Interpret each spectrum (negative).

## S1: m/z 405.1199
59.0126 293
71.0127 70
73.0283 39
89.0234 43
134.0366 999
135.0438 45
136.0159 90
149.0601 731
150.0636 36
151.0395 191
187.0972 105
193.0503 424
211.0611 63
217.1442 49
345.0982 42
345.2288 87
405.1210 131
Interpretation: Ion formula probably C20H21O9-. CE 27.5.
Peak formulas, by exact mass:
  134.0366 C8H6O2-•
  149.0601 C9H9O2-
  151.0395 C8H7O3-
  187.0972 C9H15O4-
  193.0503 C10H9O4-
  211.0611 C10H11O5-
  345.0982 C18H17O7-
  405.1210 C20H21O9- (precursor)

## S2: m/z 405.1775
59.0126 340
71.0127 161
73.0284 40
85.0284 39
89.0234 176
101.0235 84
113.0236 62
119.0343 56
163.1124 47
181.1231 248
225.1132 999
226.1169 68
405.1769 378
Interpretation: Formula candidates: C19H25N4O6- 0.41. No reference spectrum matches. CE 27.5.

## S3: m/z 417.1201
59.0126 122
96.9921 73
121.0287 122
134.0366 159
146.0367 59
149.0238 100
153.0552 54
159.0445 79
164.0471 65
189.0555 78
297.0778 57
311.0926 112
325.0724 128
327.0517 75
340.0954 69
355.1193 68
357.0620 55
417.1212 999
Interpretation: Formula candidates: C22H17N4O5- 0.74. Under C22H17N4O5-: fragments: 355.1193 C21H15N4O2-, 340.0954 C17H14N3O5-, 311.0926 C18H15O5-, 189.0555 C11H9O3-, 164.0471 C7H6N3O2-, 159.0445 C10H7O2-, 153.0552 C8H9O3-, 149.0238 C8H5O3-, 146.0367 C7H4N3O-, 134.0366 C6H4N3O-. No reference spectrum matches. CE 27.5.

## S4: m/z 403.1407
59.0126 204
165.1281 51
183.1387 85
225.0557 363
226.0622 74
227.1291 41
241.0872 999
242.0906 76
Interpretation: Tentatively Desoxyrhaponticin, COc1ccc(C=Cc2cc(O)cc(OC3OC(CO)C(O)C(O)C3O)c2)cc1 or a related isomer (C21H24O8, [M-H]-). Class: Stilbenes. CE 27.5.
Peak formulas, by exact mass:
  165.1281 C11H17O-
  225.0557 C14H9O3-
  241.0872 C15H13O3-
Ranked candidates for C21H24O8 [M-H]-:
  Desoxyrhaponticin, COc1ccc(C=Cc2cc(O)cc(OC3OC(CO)C(O)C(O)C3O)c2)cc1: 0.27
  Pinostilbenoside, COc1cc(O)cc(C=Cc2ccc(OC3OC(CO)C(O)C(O)C3O)cc2)c1: 0.12
  5-O-methyl-(E)-resveratrol 3-O-glucopyranoside, COc1cc(C=Cc2ccc(O)cc2)cc(OC2OC(CO)C(O)C(O)C2O)c1: 0.06
  not listed: 0.55

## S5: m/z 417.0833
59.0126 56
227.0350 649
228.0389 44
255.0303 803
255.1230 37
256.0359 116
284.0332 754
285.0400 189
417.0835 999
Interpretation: [M-H]- of C20H18O10; probably Juglanin, O=c1c(OC2OC(CO)C(O)C2O)c(-c2ccc(O)cc2)oc2cc(O)cc(O)c12 or a near isomer. Class: Flavonoids. CE 27.5.
Peak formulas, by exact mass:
  227.0350 C13H7O4-
  284.0332 C15H8O6-•
  285.0400 C15H9O6-
  417.0835 C20H17O10- (precursor)
Ranked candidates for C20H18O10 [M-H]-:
  Juglanin, O=c1c(OC2OC(CO)C(O)C2O)c(-c2ccc(O)cc2)oc2cc(O)cc(O)c12: 0.20
  Kaempferol-3-O-arabinoside, O=c1c(OC2OCC(O)C(O)C2O)c(-c2ccc(O)cc2)oc2cc(O)cc(O)c12: 0.14
  not listed: 0.66

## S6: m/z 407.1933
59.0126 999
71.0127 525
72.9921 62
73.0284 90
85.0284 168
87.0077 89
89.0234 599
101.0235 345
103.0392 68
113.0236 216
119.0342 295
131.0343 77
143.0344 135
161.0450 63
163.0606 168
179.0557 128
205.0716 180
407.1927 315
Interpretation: Formula candidates: C19H27N4O6- 0.31. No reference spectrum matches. CE 27.5.

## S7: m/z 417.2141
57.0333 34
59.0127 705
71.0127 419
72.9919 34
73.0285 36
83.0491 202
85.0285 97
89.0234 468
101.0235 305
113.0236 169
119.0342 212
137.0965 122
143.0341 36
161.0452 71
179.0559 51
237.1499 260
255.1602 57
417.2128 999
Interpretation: Formula candidates: C21H29N4O5- 0.39. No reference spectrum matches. CE 27.5.

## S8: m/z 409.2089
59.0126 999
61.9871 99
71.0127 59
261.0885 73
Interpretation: Formula candidates: C19H29N4O6- 0.21. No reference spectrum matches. CE 27.5.

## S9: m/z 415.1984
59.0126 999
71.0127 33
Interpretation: Formula candidates: C21H27N4O5- 0.51. Top candidate: [M-H]- of C21H28N4O5. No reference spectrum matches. CE 27.5.

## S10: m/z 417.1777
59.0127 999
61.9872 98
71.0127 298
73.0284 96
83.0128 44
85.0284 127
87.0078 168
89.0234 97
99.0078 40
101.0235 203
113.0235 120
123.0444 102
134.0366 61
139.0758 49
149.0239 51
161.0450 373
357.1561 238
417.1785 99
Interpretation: Losses from the precursor: C2H4O2 to 357.1561. Formula candidates: C20H25N4O6- 0.62. Top candidate: [M-H]- of C20H26N4O6. Under C20H25N4O6-: fragment formulas: 357.1561 C18H21N4O4-, 161.0450 C6H9O5-, 149.0239 C8H5O3-, 139.0758 C8H11O2-, 134.0366 C6H4N3O-, 123.0444 C7H7O2-. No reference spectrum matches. CE 27.5.

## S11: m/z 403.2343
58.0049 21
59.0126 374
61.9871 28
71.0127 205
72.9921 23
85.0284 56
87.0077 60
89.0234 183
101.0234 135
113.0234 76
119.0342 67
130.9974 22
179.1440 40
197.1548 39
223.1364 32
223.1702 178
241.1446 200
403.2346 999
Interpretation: Ion C20H35O8-, likely [M-H]- of C20H36O8; structure open. CE 27.5.

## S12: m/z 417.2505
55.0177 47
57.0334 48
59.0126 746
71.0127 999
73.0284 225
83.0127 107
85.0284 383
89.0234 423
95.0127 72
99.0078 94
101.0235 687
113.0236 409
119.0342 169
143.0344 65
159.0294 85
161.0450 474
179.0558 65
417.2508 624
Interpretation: Formula candidates: C22H33N4O4- 0.36. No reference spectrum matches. CE 27.5.

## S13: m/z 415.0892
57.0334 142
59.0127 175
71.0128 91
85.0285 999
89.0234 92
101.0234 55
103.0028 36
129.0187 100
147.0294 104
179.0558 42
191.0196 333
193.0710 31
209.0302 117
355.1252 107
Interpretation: Formula candidates: C18H15N4O8- 0.19. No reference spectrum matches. CE 27.5.

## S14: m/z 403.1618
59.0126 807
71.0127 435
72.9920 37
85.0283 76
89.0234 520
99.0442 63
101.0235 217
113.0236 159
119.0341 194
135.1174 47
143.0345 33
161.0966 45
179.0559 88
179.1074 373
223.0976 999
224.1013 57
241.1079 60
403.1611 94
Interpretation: Formula candidates: C19H23N4O6- 0.33. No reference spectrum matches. CE 27.5.

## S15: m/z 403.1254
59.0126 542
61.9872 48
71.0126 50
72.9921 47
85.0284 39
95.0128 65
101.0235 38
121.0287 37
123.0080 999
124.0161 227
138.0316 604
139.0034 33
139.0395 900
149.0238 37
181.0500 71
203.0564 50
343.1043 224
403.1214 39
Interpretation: Losses from the precursor: C2H4O2 to 343.1043. Formula candidates: C18H19N4O7- 0.26. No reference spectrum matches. CE 27.5.

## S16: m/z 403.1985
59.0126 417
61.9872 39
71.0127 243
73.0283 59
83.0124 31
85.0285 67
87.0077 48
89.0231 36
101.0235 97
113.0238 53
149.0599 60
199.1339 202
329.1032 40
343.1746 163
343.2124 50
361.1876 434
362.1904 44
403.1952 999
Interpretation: Losses from the precursor: C2H2O to 361.1876. Formula candidates: C20H27N4O5- 0.40. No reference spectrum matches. CE 27.5.

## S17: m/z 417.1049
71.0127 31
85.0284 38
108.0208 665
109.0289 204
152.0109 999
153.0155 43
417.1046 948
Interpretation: Formula candidates: C18H17N4O8- 0.57. Top candidate: [M-H]- of C18H18N4O8. Under C18H17N4O8-: fragments: 109.0289 C6H5O2-, 108.0208 C4H2N3O-. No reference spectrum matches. CE 27.5.

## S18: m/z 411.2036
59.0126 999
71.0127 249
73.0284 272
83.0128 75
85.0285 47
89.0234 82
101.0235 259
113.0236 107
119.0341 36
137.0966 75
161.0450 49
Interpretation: Formula candidates: C22H27N4O4- 0.46. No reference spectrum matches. CE 27.5.

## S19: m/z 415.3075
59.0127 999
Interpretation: Formula candidates: C24H39N4O2- 0.39. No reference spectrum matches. CE 27.5.

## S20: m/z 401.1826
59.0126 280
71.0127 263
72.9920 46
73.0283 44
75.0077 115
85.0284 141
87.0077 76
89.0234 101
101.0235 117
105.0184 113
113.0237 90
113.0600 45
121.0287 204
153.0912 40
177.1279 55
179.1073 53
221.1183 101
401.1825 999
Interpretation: Ion C19H29O9-, likely [M-H]- of C19H30O9; structure open. CE 27.5.

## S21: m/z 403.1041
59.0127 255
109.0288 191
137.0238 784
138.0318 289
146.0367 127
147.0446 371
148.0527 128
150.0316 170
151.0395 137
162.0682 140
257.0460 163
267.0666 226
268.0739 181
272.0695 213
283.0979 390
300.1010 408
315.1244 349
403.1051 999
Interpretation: Ion formula probably C20H19O9-. CE 27.5.
Peak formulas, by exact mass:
  109.0288 C6H5O2-
  137.0238 C7H5O3-
  138.0318 C7H6O3-•
  146.0367 C9H6O2-•
  147.0446 C9H7O2-
  148.0527 C9H8O2-•
  150.0316 C8H6O3-•
  151.0395 C8H7O3-
  162.0682 C10H10O2-•
  257.0460 C14H9O5-
  267.0666 C16H11O4-
  268.0739 C16H12O4-•
  272.0695 C15H12O5-•
  283.0979 C17H15O4-
  300.1010 C17H16O5-•
  315.1244 C18H19O5-
  403.1051 C20H19O9- (precursor)

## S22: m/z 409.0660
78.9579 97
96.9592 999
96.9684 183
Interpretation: Reads as inorganic or metal-containing ion. CE 27.5.

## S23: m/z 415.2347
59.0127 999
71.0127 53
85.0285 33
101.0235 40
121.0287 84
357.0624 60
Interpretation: Formula candidates: C22H31N4O4- 0.79. Top candidate: [M-H]- of C22H32N4O4. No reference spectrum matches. CE 27.5.

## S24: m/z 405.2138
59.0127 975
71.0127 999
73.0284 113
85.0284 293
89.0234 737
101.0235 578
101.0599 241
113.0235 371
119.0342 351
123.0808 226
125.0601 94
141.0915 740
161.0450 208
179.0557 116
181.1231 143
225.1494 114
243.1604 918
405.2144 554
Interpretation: Losses from the precursor: C6H10O5 to 243.1604. Formula candidates: C20H29N4O5- 0.29. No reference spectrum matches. CE 27.5.

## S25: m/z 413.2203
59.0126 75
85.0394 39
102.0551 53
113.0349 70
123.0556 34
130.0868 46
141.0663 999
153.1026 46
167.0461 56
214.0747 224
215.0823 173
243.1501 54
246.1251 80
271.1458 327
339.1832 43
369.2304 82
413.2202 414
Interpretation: Ion formula probably C22H29N4O4-. CE 27.5.
Peak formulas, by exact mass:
  113.0349 C4H5N2O2-
  130.0868 C6H12NO2-
  141.0663 C6H9N2O2-
  153.1026 C8H13N2O-
  167.0461 C7H7N2O3-
  214.0747 C12H10N2O2-•
  215.0823 C12H11N2O2-
  243.1501 C15H19N2O-
  246.1251 C13H16N3O2-
  271.1458 C16H19N2O2-
  339.1832 C19H23N4O2-
  369.2304 C21H29N4O2-
  413.2202 C22H29N4O4- (precursor)

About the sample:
Source given for the study: Lespedeza thunbergii subsp. Formosa
MS platform: Q Exactive
Dataset: Reference metabolome of Lespedeza thunbergii subsp. Formosa, several tissues, redundant spectra removed
